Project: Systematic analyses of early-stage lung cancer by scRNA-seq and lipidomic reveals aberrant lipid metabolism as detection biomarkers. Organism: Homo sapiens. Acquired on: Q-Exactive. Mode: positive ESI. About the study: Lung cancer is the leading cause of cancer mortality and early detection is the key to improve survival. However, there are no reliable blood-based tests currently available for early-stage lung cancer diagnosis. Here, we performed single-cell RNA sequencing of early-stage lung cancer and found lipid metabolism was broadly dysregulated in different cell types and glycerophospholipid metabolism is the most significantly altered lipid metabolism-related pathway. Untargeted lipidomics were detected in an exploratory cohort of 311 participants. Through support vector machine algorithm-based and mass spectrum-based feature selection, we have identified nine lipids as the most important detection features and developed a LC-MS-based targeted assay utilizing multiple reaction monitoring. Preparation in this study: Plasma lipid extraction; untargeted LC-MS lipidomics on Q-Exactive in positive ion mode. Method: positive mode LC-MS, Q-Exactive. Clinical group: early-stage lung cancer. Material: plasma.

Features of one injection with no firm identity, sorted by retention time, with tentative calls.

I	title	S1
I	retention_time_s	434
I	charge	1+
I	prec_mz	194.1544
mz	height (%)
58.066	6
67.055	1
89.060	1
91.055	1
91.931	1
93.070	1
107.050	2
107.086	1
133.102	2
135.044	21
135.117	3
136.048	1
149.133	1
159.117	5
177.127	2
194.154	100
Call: Ion C12H20NO+, likely [M+H]+ of C12H19NO; structure open.

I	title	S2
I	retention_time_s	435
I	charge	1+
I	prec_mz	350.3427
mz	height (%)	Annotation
59.061	21
62.983	3
69.071	13	C5H9+
80.949	7
86.097	24	C5H12N+
112.076	25	C6H10NO+
204.964	3
350.342	100	C23H44NO+ (precursor)
Call: Ion C23H44NO+, likely [M+H]+ of C23H43NO; structure open. Class: Piperidines. (p = 0.86)

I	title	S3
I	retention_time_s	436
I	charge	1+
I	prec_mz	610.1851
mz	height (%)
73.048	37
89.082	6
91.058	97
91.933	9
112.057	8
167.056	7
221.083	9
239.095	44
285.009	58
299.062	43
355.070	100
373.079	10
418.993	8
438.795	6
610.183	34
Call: Likely siloxane background ion. (p = 0.95)

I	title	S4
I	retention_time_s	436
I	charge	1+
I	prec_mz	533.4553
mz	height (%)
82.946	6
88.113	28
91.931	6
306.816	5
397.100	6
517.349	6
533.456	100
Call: Composition C32H62NaO4+; not identified further. This ion alone may not settle the call.

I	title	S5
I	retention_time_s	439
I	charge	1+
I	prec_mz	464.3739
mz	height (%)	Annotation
52.047	4
53.922	3
59.061	30
74.097	100	C4H12N+
88.113	49	C5H14N+
91.933	13
106.884	4
171.138	7	C10H19O2+
196.211	4
284.276	4
293.362	4
417.997	5
Call: Tentative composition C28H50NO4+. This scan alone may not settle the call. (p = 0.83)

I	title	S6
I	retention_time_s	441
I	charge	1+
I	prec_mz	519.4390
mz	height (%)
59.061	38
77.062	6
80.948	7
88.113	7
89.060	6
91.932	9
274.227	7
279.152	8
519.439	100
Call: Composition C31H60NaO4+; not identified further. This ion alone may not settle the call.

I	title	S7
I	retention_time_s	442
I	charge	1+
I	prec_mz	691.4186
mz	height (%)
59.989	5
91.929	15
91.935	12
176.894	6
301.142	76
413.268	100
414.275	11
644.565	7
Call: Ion C40H60NaO8+, likely [M+Na]+ of C40H60O8; structure open. (p = 0.81)

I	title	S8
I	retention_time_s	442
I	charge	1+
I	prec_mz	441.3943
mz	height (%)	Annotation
57.071	39	C4H9+
59.061	100
71.086	53	C5H11+
80.948	7
85.102	24	C6H13+
87.045	5	C4H7O2+
91.930	7
101.060	43	C5H9O2+
111.044	42	C6H7O2+
118.975	5
129.055	55	C6H9O3+
147.066	24	C6H11O4+
241.180	12	C14H25O3+
282.256	7
311.257	8	C19H35O3+
337.927	6
Call: Ion C27H53O4+, likely [M+H]+ of C27H52O4; structure open. Class: Fatty Acyls. (p = 0.90).
Ranked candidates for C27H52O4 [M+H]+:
0.14 CCCCCCCCCCCCCOC(=O)CCCCC(=O)OCCCCCCCC (in silico)
0.86 something else

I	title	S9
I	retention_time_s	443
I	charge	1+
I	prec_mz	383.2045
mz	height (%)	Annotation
51.932	1
55.924	2
59.050	3	C3H7O+
59.061	12
80.948	3
81.070	21	C6H9+
87.044	2	C4H7O2+
90.977	3
91.931	8
95.086	8	C7H11+
103.076	18	C5H11O2+
107.049	3	C7H7O+
180.006	2
222.166	2
305.228	2
338.122	2
383.204	100	C18H32NaO7+ (precursor)
Call: Likely Tributyl citrate, CCCCOC(=O)CC(O)(CC(=O)OCCCC)C(=O)OCCCC (C18H32O7, [M+Na]+). This scan alone may not settle the call. (p = 0.73).
Ranked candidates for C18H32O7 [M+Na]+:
0.73 Tributyl citrate, CCCCOC(=O)CC(O)(CC(=O)OCCCC)C(=O)OCCCC
0.27 something else

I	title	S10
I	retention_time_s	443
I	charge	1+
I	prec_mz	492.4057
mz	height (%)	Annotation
59.061	12
60.082	2
85.102	10	C6H13+
88.113	5	C5H14N+
90.978	2
102.128	100	C6H16N+
103.132	3
Call: Tentative composition C30H54NO4+. (p = 0.65)

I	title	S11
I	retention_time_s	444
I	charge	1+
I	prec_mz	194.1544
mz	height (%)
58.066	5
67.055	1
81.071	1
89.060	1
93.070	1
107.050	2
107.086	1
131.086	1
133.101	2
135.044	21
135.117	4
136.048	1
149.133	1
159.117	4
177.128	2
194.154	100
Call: Ion C12H20NO+, likely [M+H]+ of C12H19NO; structure open.

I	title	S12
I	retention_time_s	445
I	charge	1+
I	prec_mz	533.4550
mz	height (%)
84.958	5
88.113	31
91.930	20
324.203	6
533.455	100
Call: Composition C32H62NaO4+; not identified further. This ion alone may not settle the call.

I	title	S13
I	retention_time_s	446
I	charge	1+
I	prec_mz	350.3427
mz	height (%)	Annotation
57.055	3
59.061	21
69.071	14	C5H9+
80.949	5
86.097	30	C5H12N+
91.930	14
112.076	18	C6H10NO+
115.948	3
133.105	4
158.205	3
164.920	3
350.342	100	C23H44NO+ (precursor)
Call: Ion C23H44NO+, likely [M+H]+ of C23H43NO; structure open. (p = 0.85)

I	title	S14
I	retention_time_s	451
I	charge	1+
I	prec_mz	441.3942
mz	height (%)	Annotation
50.986	5
55.055	5	C4H7+
57.071	37	C4H9+
59.061	100
71.086	57	C5H11+
85.102	22	C6H13+
91.931	7
101.060	46	C5H9O2+
111.044	31	C6H7O2+
129.055	49	C6H9O3+
136.043	8
147.065	43	C6H11O4+
397.073	7
Call: Ion C27H53O4+, likely [M+H]+ of C27H52O4; structure open. (p = 0.89).
Ranked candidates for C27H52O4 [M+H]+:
0.14 CCCCCCCCCCCCCOC(=O)CCCCC(=O)OCCCCCCCC (in silico)
0.86 something else

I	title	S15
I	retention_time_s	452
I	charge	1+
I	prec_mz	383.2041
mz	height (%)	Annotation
59.061	10
80.949	3
81.071	21	C6H9+
87.045	3	C4H7O2+
89.928	2
91.931	8
95.086	3	C7H11+
103.076	17	C5H11O2+
107.050	3	C7H7O+
109.102	2	C8H13+
265.001	2
327.142	8	C14H24NaO7+ (C4H8 lost)
383.204	100	C18H32NaO7+ (precursor)
Call: Likely Tributyl citrate, CCCCOC(=O)CC(O)(CC(=O)OCCCC)C(=O)OCCCC (C18H32O7, [M+Na]+). This scan alone may not settle the call. (p = 0.73).
Ranked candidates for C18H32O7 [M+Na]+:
0.73 Tributyl citrate, CCCCOC(=O)CC(O)(CC(=O)OCCCC)C(=O)OCCCC
0.27 something else
